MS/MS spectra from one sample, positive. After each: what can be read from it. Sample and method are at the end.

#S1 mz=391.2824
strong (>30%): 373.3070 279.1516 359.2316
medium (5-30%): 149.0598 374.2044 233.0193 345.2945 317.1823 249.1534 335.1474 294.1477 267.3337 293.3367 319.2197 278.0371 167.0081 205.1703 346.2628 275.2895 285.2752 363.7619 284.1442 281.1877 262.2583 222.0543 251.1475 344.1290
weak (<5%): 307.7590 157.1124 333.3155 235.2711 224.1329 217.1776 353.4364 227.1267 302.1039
Best ion formula, uncertain: C24H39O4+. Some main peaks are unassigned, so the spectrum may be mixed. It comes off at 20.4 min.

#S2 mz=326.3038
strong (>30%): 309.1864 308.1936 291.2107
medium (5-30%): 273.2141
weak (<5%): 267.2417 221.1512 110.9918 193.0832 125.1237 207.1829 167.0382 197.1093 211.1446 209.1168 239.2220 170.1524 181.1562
The ion is C20H40NO2+. Some main peaks are unassigned, so the spectrum may be mixed. It comes off at 19.8 min.

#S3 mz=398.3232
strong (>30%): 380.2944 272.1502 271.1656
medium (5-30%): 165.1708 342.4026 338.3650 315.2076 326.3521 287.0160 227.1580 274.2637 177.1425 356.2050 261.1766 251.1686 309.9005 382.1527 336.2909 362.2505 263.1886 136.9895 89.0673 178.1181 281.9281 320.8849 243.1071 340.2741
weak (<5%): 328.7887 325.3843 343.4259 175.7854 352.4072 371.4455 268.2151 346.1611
Best ion formula, uncertain: C23H44NO4+. A better scan would help confirm this. Some main peaks are unassigned, so the spectrum may be mixed. It comes off at 17.1 min.

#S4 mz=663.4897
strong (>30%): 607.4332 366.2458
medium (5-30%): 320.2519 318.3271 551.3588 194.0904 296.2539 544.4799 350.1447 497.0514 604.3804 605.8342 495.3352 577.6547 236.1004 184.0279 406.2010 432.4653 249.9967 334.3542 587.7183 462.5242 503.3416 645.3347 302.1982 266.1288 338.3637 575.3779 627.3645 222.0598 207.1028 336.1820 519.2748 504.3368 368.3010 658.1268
Best ion formula, uncertain: C36H68N2NaO7+. Another ion of the same compound would help confirm this. It comes off at 18.4 min.

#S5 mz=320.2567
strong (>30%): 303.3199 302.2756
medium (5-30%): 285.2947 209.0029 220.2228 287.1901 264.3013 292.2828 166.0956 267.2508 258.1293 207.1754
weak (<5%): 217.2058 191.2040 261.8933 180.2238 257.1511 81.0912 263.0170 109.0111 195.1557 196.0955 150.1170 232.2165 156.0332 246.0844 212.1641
Best ion formula, uncertain: C20H34NO2+. Some main peaks are unassigned, so the spectrum may be mixed. It comes off at 19.6 min.

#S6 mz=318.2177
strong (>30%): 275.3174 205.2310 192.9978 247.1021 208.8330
Best ion formula, uncertain: C18H33KNO+. Another ion of the same compound would help confirm this. Some main peaks are unassigned, so the spectrum may be mixed. It comes off at 20.7 min.

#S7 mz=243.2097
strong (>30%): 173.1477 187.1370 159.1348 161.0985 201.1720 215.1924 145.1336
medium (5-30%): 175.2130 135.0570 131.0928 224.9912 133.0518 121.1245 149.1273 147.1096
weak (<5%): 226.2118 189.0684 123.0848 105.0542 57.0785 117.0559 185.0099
The ion is C18H27+. A better scan would help confirm this. Some main peaks are unassigned, so the spectrum may be mixed. It comes off at 18.6 min.

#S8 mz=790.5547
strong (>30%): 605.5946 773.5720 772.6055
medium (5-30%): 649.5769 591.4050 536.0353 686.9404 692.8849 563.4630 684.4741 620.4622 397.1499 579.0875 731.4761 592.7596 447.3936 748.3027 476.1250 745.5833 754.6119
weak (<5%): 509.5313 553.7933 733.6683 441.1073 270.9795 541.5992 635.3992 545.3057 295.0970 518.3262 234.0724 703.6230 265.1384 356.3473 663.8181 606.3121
The ion is C42H81NO10P+. A better scan would help confirm this. Some main peaks are unassigned, so the spectrum may be mixed. It comes off at 18.0 min.

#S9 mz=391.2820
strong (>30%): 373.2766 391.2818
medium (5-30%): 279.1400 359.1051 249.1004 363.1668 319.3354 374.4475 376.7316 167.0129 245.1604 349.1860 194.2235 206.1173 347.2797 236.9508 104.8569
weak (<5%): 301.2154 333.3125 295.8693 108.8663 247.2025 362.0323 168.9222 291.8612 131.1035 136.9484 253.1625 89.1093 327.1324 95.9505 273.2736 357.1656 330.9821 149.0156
Best ion formula, uncertain: C24H39O4+. It comes off at 18.3 min.

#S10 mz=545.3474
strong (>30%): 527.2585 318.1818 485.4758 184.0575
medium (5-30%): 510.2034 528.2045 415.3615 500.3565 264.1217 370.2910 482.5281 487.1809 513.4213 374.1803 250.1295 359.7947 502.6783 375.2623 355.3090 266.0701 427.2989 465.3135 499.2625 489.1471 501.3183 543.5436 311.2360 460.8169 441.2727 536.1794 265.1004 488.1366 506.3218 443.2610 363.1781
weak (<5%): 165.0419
Best ion formula, uncertain: C31H50N2O4P+. Another ion of the same compound would help confirm this. It comes off at 16.5 min.

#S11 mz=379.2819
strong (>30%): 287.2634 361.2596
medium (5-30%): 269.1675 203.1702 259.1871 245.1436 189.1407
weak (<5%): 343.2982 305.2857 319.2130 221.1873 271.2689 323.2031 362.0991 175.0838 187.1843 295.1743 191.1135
The ion is C23H39O4+. A better scan would help confirm this. Some main peaks are unassigned, so the spectrum may be mixed. It comes off at 21.1 min.

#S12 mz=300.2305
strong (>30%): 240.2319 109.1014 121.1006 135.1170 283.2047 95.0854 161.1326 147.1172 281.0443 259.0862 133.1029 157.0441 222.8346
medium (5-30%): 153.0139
Best ion formula, uncertain: C20H30NO+. It comes off at 19.7 min.
Assigned peaks: 95.0854 C7H11+; 109.1014 C8H13+ (loss of C12H17NO); 121.1006 C9H13+ (loss of C11H17NO); 135.1170 C10H15+ (loss of C10H15NO); 147.1172 C11H15+ (loss of C9H15NO); 161.1326 C12H17+ (loss of C8H13NO); 283.2047 C20H27O+ (loss of NH3)

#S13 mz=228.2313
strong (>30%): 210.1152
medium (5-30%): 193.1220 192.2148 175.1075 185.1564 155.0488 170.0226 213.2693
Best ion formula, uncertain: C14H30NO+. A better scan would help confirm this. Some main peaks are unassigned, so the spectrum may be mixed. It comes off at 18.7 min.

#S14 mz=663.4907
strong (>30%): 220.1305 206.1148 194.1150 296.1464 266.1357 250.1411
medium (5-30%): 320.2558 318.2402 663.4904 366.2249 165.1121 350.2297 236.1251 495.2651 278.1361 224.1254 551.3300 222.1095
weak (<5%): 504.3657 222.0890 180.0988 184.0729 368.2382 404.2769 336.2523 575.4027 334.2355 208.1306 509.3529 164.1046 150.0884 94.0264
Best ion formula, uncertain: C36H68N2NaO7+. It comes off at 19.4 min.
Assigned peaks: 165.1121 C7H17O4+; 194.1150 C9H17NNaO2+; 206.1148 C10H17NNaO2+; 220.1305 C11H19NNaO2+; 222.1095 C10H17NNaO3+; 224.1254 C10H19NNaO3+; 236.1251 C11H19NNaO3+; 250.1411 C12H21NNaO3+; 266.1357 C12H21NNaO4+; 278.1361 C13H21NNaO4+; 296.1464 C13H23NNaO5+; 318.2402 C18H33NNaO2+; 320.2558 C18H35NNaO2+; 350.2297 C18H33NNaO4+; 366.2249 C18H33NNaO5+; 663.4904 C36H68N2NaO7+ (precursor)

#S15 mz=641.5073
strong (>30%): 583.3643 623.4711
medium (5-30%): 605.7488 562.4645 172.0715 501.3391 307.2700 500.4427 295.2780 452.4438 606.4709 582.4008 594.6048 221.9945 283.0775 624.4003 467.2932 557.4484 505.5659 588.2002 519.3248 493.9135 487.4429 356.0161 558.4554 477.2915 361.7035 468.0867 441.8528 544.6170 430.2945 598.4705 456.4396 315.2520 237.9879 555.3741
Precursor loses H2O + NH3 to 606.4709. Fragments with one fitting formula: 172.0715 C6H10N3O3+. No confident formula. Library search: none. It comes off at 19.1 min.

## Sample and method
Organism or sample type: Mus musculus
Acquired on: LTQ Orbitrap Velos
Study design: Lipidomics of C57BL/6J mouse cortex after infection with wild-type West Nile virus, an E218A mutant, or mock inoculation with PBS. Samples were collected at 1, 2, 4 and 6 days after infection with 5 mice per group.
Strain: C57BL/6J
Material: brain cortex
Extract: MPLEx chloroform/methanol, lipid phase
Method: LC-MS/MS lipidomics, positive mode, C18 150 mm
Treatment: mock (PBS)
Time: 6 days
Project: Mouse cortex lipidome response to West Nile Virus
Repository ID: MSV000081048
